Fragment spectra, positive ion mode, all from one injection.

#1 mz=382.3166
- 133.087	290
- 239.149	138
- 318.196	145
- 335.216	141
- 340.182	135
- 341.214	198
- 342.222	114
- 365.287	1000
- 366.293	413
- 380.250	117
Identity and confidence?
Ion formula C19H44NO6+; adduct and structure open. A better scan would help confirm this. tR 5.6 min.

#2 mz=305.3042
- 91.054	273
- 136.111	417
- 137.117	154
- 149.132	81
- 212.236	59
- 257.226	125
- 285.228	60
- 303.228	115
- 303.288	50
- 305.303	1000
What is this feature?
Tentative composition C21H38N+. What was isolated is the M+1 isotope of that ion. tR 5.4 min.

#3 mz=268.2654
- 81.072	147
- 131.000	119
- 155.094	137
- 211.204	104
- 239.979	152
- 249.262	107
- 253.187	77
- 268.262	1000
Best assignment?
Tentative composition C17H34NO+. May be an in-source fragment. tR 5.3 min.

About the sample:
Sample origin: Homo sapiens
MS platform: maXis
Study design: Skin swab extracts from human subjects, including lesions, were analysed by LC-MS/MS for untargeted metabolomics. Swabs were arranged on two plates, with blanks, pooled QCs, saline and lotion controls.
Preparation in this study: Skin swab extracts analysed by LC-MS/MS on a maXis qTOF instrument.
Material: skin swab extract
Study: skin swabs
